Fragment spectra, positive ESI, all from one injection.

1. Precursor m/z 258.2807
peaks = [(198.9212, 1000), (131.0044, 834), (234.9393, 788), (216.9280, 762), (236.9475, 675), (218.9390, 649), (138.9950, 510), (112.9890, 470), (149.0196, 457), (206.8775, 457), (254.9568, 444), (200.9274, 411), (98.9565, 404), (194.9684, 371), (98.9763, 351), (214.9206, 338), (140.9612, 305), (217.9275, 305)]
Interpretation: Tentative composition C16H36NO+. Some main peaks are unassigned, so the spectrum may be mixed. Elutes at 7.8 min.

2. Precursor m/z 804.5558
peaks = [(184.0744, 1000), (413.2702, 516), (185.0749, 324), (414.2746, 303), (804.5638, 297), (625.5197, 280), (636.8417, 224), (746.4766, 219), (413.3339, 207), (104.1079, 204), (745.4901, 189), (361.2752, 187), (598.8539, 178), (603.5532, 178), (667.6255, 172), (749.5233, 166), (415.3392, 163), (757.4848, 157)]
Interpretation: A weak lead: PC 38:7, C46H78NO8P, [M+H]+. A better scan would help confirm this. Estimated probability 0.63. Elutes at 9.0 min.
Peak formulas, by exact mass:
  104.1079 C5H14NO+
  184.0744 C5H15NO4P+
  361.2752 C23H37O3+
  415.3392 C31H43+
  746.4766 C42H69NO8P+ (loss of C4H10)
  804.5638 C46H79NO8P+ precursor

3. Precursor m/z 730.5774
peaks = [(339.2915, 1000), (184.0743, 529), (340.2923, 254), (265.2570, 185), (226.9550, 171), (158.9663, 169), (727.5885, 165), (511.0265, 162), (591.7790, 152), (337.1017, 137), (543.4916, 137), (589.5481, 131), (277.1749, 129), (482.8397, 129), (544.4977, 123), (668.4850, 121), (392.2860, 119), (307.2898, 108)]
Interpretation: Tentative composition C41H81NO7P+. Class: Glycerophospholipids. Estimated probability 0.57. Elutes at 9.2 min.
Peak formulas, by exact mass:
  184.0743 C5H15NO4P+
  339.2915 C21H39O3+
  543.4916 C33H68O3P+ (loss of C8H13NO4)

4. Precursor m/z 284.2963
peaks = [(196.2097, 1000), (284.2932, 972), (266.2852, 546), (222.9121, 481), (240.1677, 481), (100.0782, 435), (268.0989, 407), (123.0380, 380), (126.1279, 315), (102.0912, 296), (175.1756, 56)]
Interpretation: Neutral losses: H2O to 266.2852. Elutes at 9.1 min.

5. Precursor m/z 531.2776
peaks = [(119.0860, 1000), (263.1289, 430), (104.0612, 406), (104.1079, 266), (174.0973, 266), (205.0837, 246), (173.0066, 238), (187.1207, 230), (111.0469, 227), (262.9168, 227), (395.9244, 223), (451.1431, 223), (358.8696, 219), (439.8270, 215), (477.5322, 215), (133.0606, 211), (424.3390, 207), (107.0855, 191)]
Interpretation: No confident match or formula. Elutes at 7.9 min.

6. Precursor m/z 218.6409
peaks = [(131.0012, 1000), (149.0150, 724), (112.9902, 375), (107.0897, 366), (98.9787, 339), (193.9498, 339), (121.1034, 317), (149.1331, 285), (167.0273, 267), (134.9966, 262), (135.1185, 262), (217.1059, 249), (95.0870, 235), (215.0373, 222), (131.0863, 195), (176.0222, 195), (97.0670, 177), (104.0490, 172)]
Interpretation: No confident match or formula. Elutes at 7.8 min.

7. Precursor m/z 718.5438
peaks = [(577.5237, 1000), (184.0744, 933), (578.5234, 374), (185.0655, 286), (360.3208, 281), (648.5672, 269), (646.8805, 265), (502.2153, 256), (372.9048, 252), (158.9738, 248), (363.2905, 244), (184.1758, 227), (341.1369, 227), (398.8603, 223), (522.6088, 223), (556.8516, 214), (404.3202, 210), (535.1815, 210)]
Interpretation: The ion is C39H77NO8P+. Some main peaks are unassigned, so the spectrum may be mixed. Elutes at 8.6 min.

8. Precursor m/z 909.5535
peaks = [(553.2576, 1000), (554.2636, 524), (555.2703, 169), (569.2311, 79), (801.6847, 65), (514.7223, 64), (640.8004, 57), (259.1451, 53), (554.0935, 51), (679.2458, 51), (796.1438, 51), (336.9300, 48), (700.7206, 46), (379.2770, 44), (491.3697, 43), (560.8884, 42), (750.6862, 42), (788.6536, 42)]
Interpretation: Tentative composition C47H83NaO13P+. Estimated probability 0.57. Elutes at 7.9 min.
Peak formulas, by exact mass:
  259.1451 C11H25NaO3P+
  554.2636 C26H44NaO9P+•
  555.2703 C26H45NaO9P+

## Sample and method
Organism: Homo sapiens
Mass spectrometer: maXis
Preparation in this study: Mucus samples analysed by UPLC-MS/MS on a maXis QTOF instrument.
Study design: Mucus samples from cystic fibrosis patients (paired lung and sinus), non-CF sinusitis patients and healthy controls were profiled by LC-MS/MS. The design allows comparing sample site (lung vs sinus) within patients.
Sample: material: lung mucus (sputum)
Study: CF sinusitis samples
MassIVE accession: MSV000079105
